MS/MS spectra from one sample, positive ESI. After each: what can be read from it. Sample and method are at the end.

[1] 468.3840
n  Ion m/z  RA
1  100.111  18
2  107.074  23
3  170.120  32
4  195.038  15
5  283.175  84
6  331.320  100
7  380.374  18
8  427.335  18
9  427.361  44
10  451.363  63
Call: No confident formula. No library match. Elutes at 5.0 min.

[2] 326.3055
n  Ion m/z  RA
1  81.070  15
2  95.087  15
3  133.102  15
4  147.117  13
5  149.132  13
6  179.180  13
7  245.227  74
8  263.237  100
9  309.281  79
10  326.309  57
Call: Ion C20H40NO2+, likely [M+NH4]+ of C20H36O2; structure open. Likely class: Fatty Acyls. (p = 0.77). Elutes at 4.7 min.
Annotated peaks: 81.070: C6H9+; 133.102: C10H13+; 147.117: C11H15+; 149.132: C11H17+; 179.180: C13H23+; 245.227: C18H29+ (loss of C2H11NO2); 263.237: C18H31O+ (loss of C2H9NO); 309.281: C20H37O2+ (loss of NH3); 326.309: precursor

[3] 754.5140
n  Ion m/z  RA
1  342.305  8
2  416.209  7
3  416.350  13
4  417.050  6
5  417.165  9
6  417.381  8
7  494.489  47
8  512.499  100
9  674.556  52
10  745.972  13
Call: Likely the lipid SHexCer 32:0;O2 (C38H75NO11S, [M+H]+). (p = 0.73). Elutes at 4.5 min.
Annotated peaks: 674.556: C38H76NO8+ (loss of SO3)

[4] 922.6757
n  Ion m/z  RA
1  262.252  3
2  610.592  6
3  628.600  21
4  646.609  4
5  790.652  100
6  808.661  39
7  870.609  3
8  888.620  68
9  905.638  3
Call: Ion formula probably C48H96N3O11S+. Another ion of the same compound would help confirm this. (p = 0.59). Elutes at 6.3 min.
Annotated peaks: 610.592: C37H76N3O3+

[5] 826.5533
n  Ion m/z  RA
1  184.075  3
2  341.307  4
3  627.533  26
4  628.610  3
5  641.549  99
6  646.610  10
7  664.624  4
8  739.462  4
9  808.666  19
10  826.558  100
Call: Ion C45H81NO10P+, likely [M+H]+ of C45H80NO10P; structure open. (p = 0.78). Elutes at 6.1 min.
Annotated peaks: 627.533: C41H71O4+; 641.549: C42H73O4+; 826.558: precursor

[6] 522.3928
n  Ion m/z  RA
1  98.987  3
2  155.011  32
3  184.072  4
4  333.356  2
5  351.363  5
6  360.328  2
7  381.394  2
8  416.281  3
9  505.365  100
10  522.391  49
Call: Formula candidates: C27H57NO6P+ (score 0.50, explains 70%). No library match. Elutes at 4.6 min.

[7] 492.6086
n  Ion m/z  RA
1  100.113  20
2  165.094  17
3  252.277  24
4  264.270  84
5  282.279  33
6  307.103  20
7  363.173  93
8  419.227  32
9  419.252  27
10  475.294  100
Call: Low-mass fragments fit 100.113 C6H14N+. No confident formula. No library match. Elutes at 5.5 min.

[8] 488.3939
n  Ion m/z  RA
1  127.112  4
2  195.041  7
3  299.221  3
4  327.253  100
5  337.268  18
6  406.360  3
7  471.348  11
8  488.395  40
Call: Ion formula probably C27H54NO6+. Elutes at 5.2 min.
Annotated peaks: 127.112: C8H15O+; 327.253: C19H35O4+; 488.395: precursor

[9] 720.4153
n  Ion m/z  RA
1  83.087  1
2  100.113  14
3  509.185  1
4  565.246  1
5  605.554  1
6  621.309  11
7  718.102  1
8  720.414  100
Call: Low-mass fragments fit 100.113 C6H14N+, 83.087 C6H11+. Formula candidates: C35H62NO14+ (score 0.27, explains 78%). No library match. Elutes at 4.8 min.

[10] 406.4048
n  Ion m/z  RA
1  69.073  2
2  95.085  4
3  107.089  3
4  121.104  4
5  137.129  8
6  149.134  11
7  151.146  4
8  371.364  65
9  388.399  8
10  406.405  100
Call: Low-mass fragments fit 149.134 C11H17+, 95.085 C7H11+. No confident formula. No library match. Elutes at 6.4 min.

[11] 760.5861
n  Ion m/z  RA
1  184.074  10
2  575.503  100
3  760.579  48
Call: Ion formula probably C42H83NO8P+. (p = 0.78). Elutes at 5.2 min.
Annotated peaks: 184.074: C5H15NO4P+; 575.503: C37H67O4+; 760.579: precursor

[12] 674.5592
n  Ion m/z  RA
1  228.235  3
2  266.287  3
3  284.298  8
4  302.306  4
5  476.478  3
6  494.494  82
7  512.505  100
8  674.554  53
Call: Tentatively the lipid HexCer 32:0;O2 (C38H75NO8, [M+H]+). (p = 0.55). Elutes at 5.8 min.
Annotated peaks: 302.306: C18H40NO2+; 494.494: C32H64NO2+; 512.505: C32H66NO3+; 674.554: precursor

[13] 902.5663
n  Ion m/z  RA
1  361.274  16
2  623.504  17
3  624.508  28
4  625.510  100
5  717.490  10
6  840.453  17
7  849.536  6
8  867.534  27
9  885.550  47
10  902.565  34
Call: Ion formula probably C47H83NO13P+. The selected precursor is its M+2 isotope peak. (p = 0.80). Elutes at 4.9 min.

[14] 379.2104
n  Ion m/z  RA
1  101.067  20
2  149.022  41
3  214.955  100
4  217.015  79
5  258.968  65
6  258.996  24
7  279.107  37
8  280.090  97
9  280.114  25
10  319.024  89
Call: No confident formula. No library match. Elutes at 5.1 min.

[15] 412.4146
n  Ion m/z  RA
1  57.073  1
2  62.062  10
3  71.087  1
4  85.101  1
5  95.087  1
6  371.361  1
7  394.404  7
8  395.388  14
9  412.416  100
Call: Likely NAE 24:0, CCCCCCCCCCCCCCCCCCCCCCCC(=O)NCCO or a close isomer (C26H53NO2, [M+H]+). Likely class: Organonitrogen compounds. (p = 0.74). Elutes at 6.1 min.
Annotated peaks: 85.101: C6H13+; 394.404: C26H52NO+ (loss of H2O); 395.388: C26H51O2+ (loss of NH3); 412.416: precursor
Possible structures for C26H53NO2 [M+H]+ (probability): NAE 24:0, CCCCCCCCCCCCCCCCCCCCCCCC(=O)NCCO (0.74); N-(2-hydroxyethyl)-12,16-dimethyldocosanamide, CCCCCCC(C)CCCC(C)CCCCCCCCCCC(=O)NCCO (0.03); none of these (0.23)

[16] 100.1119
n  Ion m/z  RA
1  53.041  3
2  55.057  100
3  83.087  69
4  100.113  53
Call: Ion formula probably C6H14N+. This scan alone may not settle the call. Elutes at 5.1 min.

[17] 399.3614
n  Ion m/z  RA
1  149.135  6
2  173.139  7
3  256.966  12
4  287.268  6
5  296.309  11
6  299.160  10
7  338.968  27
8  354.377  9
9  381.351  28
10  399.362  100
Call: Ion formula C28H47O+; adduct and structure open. Elutes at 5.1 min.

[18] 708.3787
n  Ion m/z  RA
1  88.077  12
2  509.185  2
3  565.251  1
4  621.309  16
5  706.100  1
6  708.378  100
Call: Low-mass fragments fit 88.077 C4H10NO+. Formula candidates: C33H58NO15+ (score 0.21, explains 92%). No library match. Elutes at 4.8 min.

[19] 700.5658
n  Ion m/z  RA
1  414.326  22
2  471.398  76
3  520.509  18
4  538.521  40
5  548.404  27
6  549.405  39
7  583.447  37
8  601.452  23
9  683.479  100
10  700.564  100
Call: Ion formula probably C40H79NO6P+. Another ion of the same compound would help confirm this. (p = 0.84). Elutes at 5.9 min.
Annotated peaks: 471.398: C28H56O3P+; 520.509: C34H66NO2+; 538.521: C34H68NO3+; 583.447: C34H64O5P+; 700.564: precursor

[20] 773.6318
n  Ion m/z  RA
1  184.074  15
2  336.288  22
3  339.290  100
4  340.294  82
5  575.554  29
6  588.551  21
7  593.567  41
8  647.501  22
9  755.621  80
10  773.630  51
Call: Losses from the precursor: H2O to 755.621, C6H12O6 to 593.567. No confident formula. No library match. Elutes at 6.0 min.

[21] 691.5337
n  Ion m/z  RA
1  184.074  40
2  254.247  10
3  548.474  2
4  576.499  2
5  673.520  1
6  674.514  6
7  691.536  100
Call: Formula candidates: C37H76N2O7P+ (score 0.53, explains 94%); C39H71N4O6+ (score 0.11, explains 94%). If right, neutral C37H75N2O7P, [M+H]+. If C37H76N2O7P+: fragment formulas: 674.514 C37H73NO7P+, 576.499 C36H66NO4+, 254.247 C16H32NO+, 184.074 C5H15NO4P+. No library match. Elutes at 5.0 min.

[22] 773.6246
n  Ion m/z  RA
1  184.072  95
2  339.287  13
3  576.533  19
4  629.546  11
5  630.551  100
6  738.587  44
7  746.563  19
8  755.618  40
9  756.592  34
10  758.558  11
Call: Losses from the precursor: H2O to 755.618, H2O + NH3 to 738.587. No confident formula. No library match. Elutes at 6.5 min.

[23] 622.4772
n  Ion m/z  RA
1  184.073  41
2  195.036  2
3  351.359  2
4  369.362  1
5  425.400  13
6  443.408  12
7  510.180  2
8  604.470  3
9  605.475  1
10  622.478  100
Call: Ion formula probably C33H69NO7P+. This scan alone may not settle the call. (p = 0.61). Elutes at 5.6 min.
Annotated peaks: 184.073: C5H15NO4P+; 425.400: C27H53O3+; 443.408: C27H55O4+; 604.470: C33H67NO6P+ (loss of H2O); 622.478: precursor

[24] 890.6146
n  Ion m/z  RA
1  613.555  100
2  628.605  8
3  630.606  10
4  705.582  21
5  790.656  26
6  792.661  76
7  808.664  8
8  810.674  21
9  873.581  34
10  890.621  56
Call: Tentatively the lipid PI O-38:4 (C47H85O12P, [M+NH4]+). (p = 0.70). Elutes at 6.2 min.
Annotated peaks: 613.555: C41H73O3+; 628.605: C42H78NO2+; 630.606: C38H80NO5+; 705.582: C40H82O7P+; 873.581: C47H86O12P+ (loss of NH3); 890.621: precursor

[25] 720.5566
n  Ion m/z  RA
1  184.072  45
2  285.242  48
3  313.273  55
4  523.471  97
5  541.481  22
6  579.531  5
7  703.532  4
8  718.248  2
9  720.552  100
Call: Formula candidates: C39H79NO8P+ (score 0.35, explains 95%). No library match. Elutes at 6.5 min.

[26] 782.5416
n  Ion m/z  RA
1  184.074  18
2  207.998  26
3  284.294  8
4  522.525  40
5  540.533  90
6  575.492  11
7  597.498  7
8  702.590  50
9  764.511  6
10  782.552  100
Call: Ion C40H80NO11S+, likely [M+H]+ of C40H79NO11S; structure open. Likely class: Sphingolipids. (p = 0.89). Elutes at 5.2 min.
Annotated peaks: 184.074: C9H12O4+•; 284.294: C18H38NO+; 522.525: C34H68NO2+; 540.533: C34H70NO3+; 575.492: C33H67O7+; 702.590: C40H80NO8+ (loss of SO3); 782.552: precursor

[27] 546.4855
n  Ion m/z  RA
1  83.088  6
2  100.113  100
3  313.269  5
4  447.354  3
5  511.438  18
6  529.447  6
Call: Low-mass fragments fit 100.113 C6H14N+. Formula candidates: C35H64NO3+ (score 0.47, explains 57%). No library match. Elutes at 5.6 min.

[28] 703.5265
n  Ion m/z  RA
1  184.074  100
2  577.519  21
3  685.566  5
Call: Formula candidates: C39H76O8P+ (score 0.39, explains 77%). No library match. Elutes at 6.2 min.

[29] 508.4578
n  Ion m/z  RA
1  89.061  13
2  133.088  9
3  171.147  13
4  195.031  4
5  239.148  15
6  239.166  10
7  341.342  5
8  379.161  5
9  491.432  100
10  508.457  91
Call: Losses from the precursor: NH3 to 491.432. Formula candidates: C32H59N3Na+ (score 0.66, explains 50%). If right, neutral C32H59N3, [M+Na]+. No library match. Elutes at 4.6 min.

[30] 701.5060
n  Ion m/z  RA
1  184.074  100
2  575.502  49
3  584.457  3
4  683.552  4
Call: Formula candidates: C39H74O8P+ (score 0.11, explains 87%). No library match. Elutes at 5.8 min.

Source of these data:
Source: Mus musculus
Study design: Male mice of three strains (BKS, BL6, BTBR) with wild-type or db/+ or ob/+ genotypes were fed a control diet or a 54% lard high-fat diet for about 32 weeks. Lipidomics of sciatic nerve was used to find lipid changes linked to diet-induced peripheral neuropathy.
Run details: time: 36 weeks of age; genotype: wild type; strain: BKS (C57BLKS/J); treatment: control diet; material: sciatic nerve; method: QTOF positive mode
Dataset: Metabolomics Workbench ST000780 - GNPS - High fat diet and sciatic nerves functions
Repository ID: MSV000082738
